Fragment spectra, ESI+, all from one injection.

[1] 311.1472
95.0856 24 C7H11+
97.0652 21 C6H9O+
107.0856 18 C8H11+
121.0627 16 C6H10NaO+
121.1012 23 C9H13+
123.0418 71 C5H8NaO2+
123.0803 29
133.1015 16 C10H13+
137.0575 20 C6H10NaO2+
159.1168 16 C12H15+
179.0689 21 C8H12NaO3+
181.0837 44 C8H14NaO3+
193.0836 22 C9H14NaO3+
237.1099 76 C11H18NaO4+
251.1269 17
253.1426 16 C14H21O4+
293.1752 18
311.1475 100 C14H24NaO6+ precursor
Interpretation: Ion formula probably C14H24NaO6+. Confidence 0.77. tR 496 s.

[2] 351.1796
97.0649 12 C6H9O+
107.0856 11 C8H11+
109.1014 10 C8H13+
121.1013 11 C9H13+
123.0417 21 C5H8NaO2+
123.0807 16
145.1013 10 C11H13+
187.1119 10 C13H15O+
235.0945 12 C11H16NaO4+
287.1638 10
291.1574 11 C15H24NaO4+
293.1362 44 C14H22NaO5+
293.1732 11 C15H26NaO4+
305.1739 10
315.1581 11
333.1693 22
333.2071 14
351.1782 100 C17H28NaO6+ precursor
Interpretation: Ion C17H28NaO6+, likely [M+Na]+ of C17H28O6; structure open. A better scan would help confirm this. Confidence 0.70. tR 497 s.

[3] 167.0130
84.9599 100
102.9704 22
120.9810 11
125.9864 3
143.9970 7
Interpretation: Likely inorganic or metal-containing ion. Confidence 0.80. tR 498 s.

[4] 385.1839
95.0856 12 C7H11+
97.0651 17 C6H9O+
99.0439 14 C5H7O2+
121.0632 12 C6H10NaO+
123.0419 100 C5H8NaO2+
123.0806 24
137.0575 54 C6H10NaO2+
139.0749 11 C8H11O2+
177.0889 16 C9H14NaO2+
179.0681 18 C8H12NaO3+
179.1052 14 C9H16NaO2+
181.0835 18 C8H14NaO3+
193.0839 18 C9H14NaO3+
197.0786 39 C8H14NaO4+
237.1098 67 C11H18NaO4+
255.1198 17 C11H20NaO5+
311.1472 22 C14H24NaO6+
367.1892 20
Interpretation: Ion formula probably C17H30NaO8+. Confidence 0.62. tR 499 s.

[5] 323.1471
95.0857 6 C7H11+
97.0649 5 C6H9O+
107.0855 6 C8H11+
109.0651 5 C7H9O+
121.1010 5 C9H13+
123.0421 7 C5H8NaO2+
123.0806 6
159.1169 6 C12H15+
177.0895 7 C9H14NaO2+
209.0784 5 C9H14NaO4+
235.1312 12 C12H20NaO3+
259.1684 5
265.1044 20 C12H18NaO5+
277.1796 5
282.2043 44
287.1638 8
305.1746 15
323.1469 100 C15H24NaO6+ precursor
Interpretation: Ion C15H24NaO6+, likely [M+Na]+ of C15H24O6; structure open. Confidence 0.73. tR 500 s.

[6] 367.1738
107.0858 2
121.0630 2
123.0417 8 C5H8NaO2+
123.0804 3
137.0576 4 C6H10NaO2+
179.0684 4
181.0650 100 C13H9O+
193.0838 3
237.1100 9 C11H18NaO4+
238.1230 20
266.1180 31
331.1898 3
349.2019 2
367.1747 12 C17H28NaO7+ precursor
Interpretation: Ion C17H28NaO7+, likely [M+Na]+ of C17H28O7; structure open. A better scan would help confirm this. Confidence 0.78. tR 500 s.

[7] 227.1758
83.0858 4 C6H11+
90.9768 20
100.1122 100 C6H14N+
107.0858 3
109.0651 3
109.1011 2
117.1387 2
119.0859 3
121.1013 5 C9H13+
123.0805 5
149.0964 2
158.9642 2
167.1074 2
169.0866 3
191.1430 2
209.1190 2
209.1659 31 C12H21N2O+
227.1759 45 C12H23N2O2+ precursor
Interpretation: Ion C12H23N2O2+, likely [M+H]+ of C12H22N2O2; structure open. Confidence 0.82. tR 501 s.
Possible structures for C12H22N2O2 [M+H]+ (probability): 1,8-diazacyclotetradecane-2,7-dione, O=C1CCCCC(=O)NCCCCCCN1: 0.48 | none of these: 0.52

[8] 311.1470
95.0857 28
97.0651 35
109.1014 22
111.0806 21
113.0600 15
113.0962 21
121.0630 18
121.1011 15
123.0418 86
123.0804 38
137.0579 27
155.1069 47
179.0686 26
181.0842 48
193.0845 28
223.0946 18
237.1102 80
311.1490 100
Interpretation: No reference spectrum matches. Formula candidates: C14H24NaO6+ (91% of fragment height). Small ions: 155.1069 C9H15O2+, 121.1011 C9H13+, 113.0962 C7H13O+, 113.0600 C6H9O2+, 111.0806 C7H11O+, 109.1014 C8H13+, 97.0651 C6H9O+, 95.0857 C7H11+. tR 502 s.

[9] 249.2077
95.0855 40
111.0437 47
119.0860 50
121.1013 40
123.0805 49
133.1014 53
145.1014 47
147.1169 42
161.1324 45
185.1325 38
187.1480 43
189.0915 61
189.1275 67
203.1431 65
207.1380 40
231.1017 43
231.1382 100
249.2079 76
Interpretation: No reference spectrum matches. No confident formula. tR 503 s.

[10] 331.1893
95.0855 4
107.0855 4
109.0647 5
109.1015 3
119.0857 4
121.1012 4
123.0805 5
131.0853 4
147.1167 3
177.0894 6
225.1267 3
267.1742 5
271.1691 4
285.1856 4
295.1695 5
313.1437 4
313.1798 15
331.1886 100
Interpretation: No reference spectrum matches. No confident formula. Mass differences fit H2O to 313.1798, C2H4O2 to 271.1691, CH2O2 + H2O to 267.1742. Small ions: 147.1167 C11H15+, 131.0853 C10H11+, 121.1012 C9H13+, 119.0857 C9H11+, 109.1015 C8H13+, 109.0647 C7H9O+, 107.0855 C8H11+, 95.0855 C7H11+. tR 503 s.

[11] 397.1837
81.0702 12 C6H9+
95.0857 13 C7H11+
97.0649 16 C6H9O+
109.0648 11 C7H9O+
121.1011 11 C9H13+
123.0417 63 C5H8NaO2+
123.0805 22
135.0801 11 C9H11O+
137.0580 26 C6H10NaO2+
177.0891 11 C9H14NaO2+
179.1054 12 C9H16NaO2+
193.0835 23 C9H14NaO3+
195.1011 11 C11H15O3+
207.0994 13 C10H16NaO3+
209.0785 100 C9H14NaO4+
237.1098 65 C11H18NaO4+
267.1195 26 C12H20NaO5+
362.2049 11
Interpretation: Ion C18H30NaO8+, likely [M+Na]+ of C18H30O8; structure open. Confidence 0.86. tR 504 s.

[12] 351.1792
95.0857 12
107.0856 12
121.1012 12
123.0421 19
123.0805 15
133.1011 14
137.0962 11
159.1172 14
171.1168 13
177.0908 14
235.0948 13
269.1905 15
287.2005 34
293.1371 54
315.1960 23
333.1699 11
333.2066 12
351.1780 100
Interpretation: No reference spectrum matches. No confident formula. Mass differences fit H2O to 333.1699, C6H12O6 to 171.1168. Small ions: 171.1168 C13H15+, 159.1172 C12H15+, 137.0962 C9H13O+, 133.1011 C10H13+, 121.1012 C9H13+, 107.0856 C8H11+, 95.0857 C7H11+. tR 505 s.

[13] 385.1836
95.0857 14 C7H11+
97.0647 13 C6H9O+
99.0443 13 C5H7O2+
109.0649 13 C7H9O+
121.1016 14 C9H13+
123.0418 100 C5H8NaO2+
123.0805 20
137.0576 46 C6H10NaO2+
177.0894 14 C9H14NaO2+
179.0678 15 C8H12NaO3+
181.0841 15 C8H14NaO3+
193.0837 18 C9H14NaO3+
197.0784 37 C8H14NaO4+
237.1095 49 C11H18NaO4+
255.1206 21 C11H20NaO5+
311.1470 31 C14H24NaO6+
347.1837 68
367.1903 16
Interpretation: Ion formula probably C17H30NaO8+. Confidence 0.62. tR 505 s.

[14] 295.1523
90.9767 27
95.0855 14 C7H11+
97.0648 17 C6H9O+
107.0858 15 C8H11+
109.1013 13 C8H13+
119.0856 14 C9H11+
121.1012 13 C9H13+
123.0417 31 C5H8NaO2+
123.0806 20
133.1011 12 C10H13+
158.9644 14
179.0681 35 C8H12NaO3+
195.0995 34 C9H16NaO3+
207.1005 16
237.1101 91 C11H18NaO4+
251.0752 14
277.1800 13
295.1522 100 C14H24NaO5+ precursor
Interpretation: Ion formula probably C14H24NaO5+. Possibly formed in the source. Confidence 0.65. tR 506 s.

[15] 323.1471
97.0648 5 C6H9O+
107.0855 5 C8H11+
109.0646 5 C7H9O+
119.0857 6 C9H11+
123.0414 7 C5H8NaO2+
123.0804 7
159.1166 5 C12H15+
193.0844 7 C9H14NaO3+
209.0782 6 C9H14NaO4+
235.1306 14 C12H20NaO3+
259.1688 7
265.1050 22 C12H18NaO5+
287.1638 6
288.1675 26
305.1749 10
305.2592 38
306.1788 9
323.1468 100 C15H24NaO6+ precursor
Interpretation: Ion formula probably C15H24NaO6+. Confidence 0.75. tR 509 s.

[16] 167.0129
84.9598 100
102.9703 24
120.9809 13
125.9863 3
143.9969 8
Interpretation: Likely inorganic or metal-containing ion. Confidence 0.80. tR 510 s.

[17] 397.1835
95.0855 14 C7H11+
97.0648 12 C6H9O+
107.0853 11 C8H11+
119.0853 13 C9H11+
121.0622 15 C6H10NaO+
121.1010 12 C9H13+
123.0416 86 C5H8NaO2+
123.0805 17
137.0572 35 C6H10NaO2+
177.0892 11 C9H14NaO2+
179.0682 18 C8H12NaO3+
193.0838 65 C9H14NaO3+
207.1004 47
209.0784 100 C9H14NaO4+
235.0939 15 C11H16NaO4+
237.1098 50 C11H18NaO4+
267.1200 35 C12H20NaO5+
323.1452 12
Interpretation: Ion C18H30NaO8+, likely [M+Na]+ of C18H30O8; structure open. Confidence 0.86. tR 512 s.

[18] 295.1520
90.9766 21
95.0857 8 C7H11+
107.0856 14 C8H11+
109.1016 12 C8H13+
121.1011 14
123.0416 33
123.0806 15
137.0577 9
158.9643 7
159.1170 7
161.0958 7
179.0679 29 C6H7N6O+
195.0995 28 C7H11N6O+
207.0996 13 C8H11N6O+
221.1162 7 C11H15N3O2+•
237.1100 65 C9H13N6O2+
277.1804 12
295.1518 100 C12H19N6O3+ precursor
Interpretation: [M+H]+ of C12H18N6O3; best candidate, uncertain: Puromycin aminonucleoside, CN(C)c1ncnc2c1ncn2C1OC(CO)C(N)C1O. The call may need more than this one scan. Confidence 0.53. tR 512 s.
Possible structures for C12H18N6O3 [M+H]+ (probability): Puromycin aminonucleoside, CN(C)c1ncnc2c1ncn2C1OC(CO)C(N)C1O: 0.53 | CN(C)c1ncnc2c1ncn2C1OC(CO)C(O)C1N: 0.03 | none of these: 0.44

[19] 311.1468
95.0857 14 C7H11+
97.0650 18 C6H9O+
99.0443 24 C5H7O2+
107.0857 12 C8H11+
109.0649 11 C7H9O+
109.1012 15 C8H13+
121.1012 17 C9H13+
123.0418 63 C5H8NaO2+
123.0806 24
125.0210 15 C4H6NaO3+
137.0576 22 C6H10NaO2+
139.0750 12 C8H11O2+
179.0677 21 C8H12NaO3+
181.0839 39 C8H14NaO3+
193.0845 23 C9H14NaO3+
195.0996 13 C9H16NaO3+
237.1099 77 C11H18NaO4+
311.1465 100 C14H24NaO6+ precursor
Interpretation: Ion C14H24NaO6+, likely [M+Na]+ of C14H24O6; structure open. Confidence 0.82. tR 515 s.

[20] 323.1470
93.0700 6 C7H9+
95.0858 7 C7H11+
109.0650 6 C7H9O+
109.1013 5 C8H13+
119.0854 5 C9H11+
121.0632 6 C6H10NaO+
123.0415 10 C5H8NaO2+
123.0802 6
137.0577 6 C6H10NaO2+
177.0895 5 C9H14NaO2+
185.1326 5 C14H17+
193.0836 17 C9H14NaO3+
209.0784 8 C9H14NaO4+
235.1306 16 C12H20NaO3+
259.1694 5
265.1050 26 C12H18NaO5+
305.1743 10
323.1467 100 C15H24NaO6+ precursor
Interpretation: Ion formula probably C15H24NaO6+. Confidence 0.88. tR 515 s.

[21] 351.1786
81.0701 7 C6H9+
95.0857 8 C7H11+
97.0649 7 C6H9O+
107.0856 10 C8H11+
109.1014 9 C8H13+
123.0418 20 C5H8NaO2+
123.0807 11
193.0841 10 C9H14NaO3+
233.1155 9 C12H18NaO3+
235.0936 15 C11H16NaO4+
237.1100 11 C11H18NaO4+
273.1490 7 C17H21O3+
277.1416 12 C14H22NaO4+
291.1582 10 C17H23O4+
293.1367 45 C14H22NaO5+
333.1686 9 C17H26NaO5+
333.2061 11
351.1779 100 C17H28NaO6+ precursor
Interpretation: Ion C17H28NaO6+, likely [M+Na]+ of C17H28O6; structure open. A better scan would help confirm this. Confidence 0.80. tR 515 s.

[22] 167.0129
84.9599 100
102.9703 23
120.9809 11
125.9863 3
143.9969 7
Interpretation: Likely inorganic or metal-containing ion. Confidence 0.80. tR 516 s.

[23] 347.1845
97.0649 4 C6H9O+
99.0442 4 C5H7O2+
107.0856 5 C8H11+
121.1012 6 C9H13+
123.0807 5
159.1170 8 C12H15+
187.1120 4 C13H15O+
201.1271 4 C14H17O+
205.1223 5 C13H17O2+
229.1226 5 C15H17O2+
247.1334 4 C15H19O3+
283.1696 5 C19H23O2+
287.1643 5 C18H23O3+
301.1788 6
311.1640 6 C20H23O3+
329.1739 12 C20H25O4+
329.2110 4
347.1836 100 C20H27O5+ precursor
Interpretation: Ion formula probably C20H27O5+. A better scan would help confirm this. Confidence 0.88. tR 517 s.

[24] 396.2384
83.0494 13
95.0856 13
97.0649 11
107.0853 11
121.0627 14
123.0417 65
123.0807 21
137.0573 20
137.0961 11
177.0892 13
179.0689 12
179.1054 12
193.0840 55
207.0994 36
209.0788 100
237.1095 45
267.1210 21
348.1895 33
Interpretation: Composition C21H34NO6+; not identified further. A better scan would help confirm this. tR 518 s.

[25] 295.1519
90.9767 28
95.0857 10 C7H11+
107.0859 10 C8H11+
121.1010 10 C9H13+
123.0417 29 C5H8NaO2+
123.0805 19
158.9644 10
171.1381 11 C10H19O2+
172.1415 16
179.0681 29 C8H12NaO3+
181.0836 9 C8H14NaO3+
195.0993 30 C9H16NaO3+
207.0996 13 C10H16NaO3+
221.1161 10
235.1324 9 C14H19O3+
237.1100 70 C11H18NaO4+
277.1799 10
295.1518 100 C14H24NaO5+ precursor
Interpretation: Ion C14H24NaO5+, likely [M+Na]+ of C14H24O5; structure open. A better scan would help confirm this. Confidence 0.71. tR 518 s.

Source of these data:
Source given for the study: environmental samples
Acquired on: Q Exactive
Extract: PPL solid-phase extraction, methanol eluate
Setting: dark incubation experiment
Material: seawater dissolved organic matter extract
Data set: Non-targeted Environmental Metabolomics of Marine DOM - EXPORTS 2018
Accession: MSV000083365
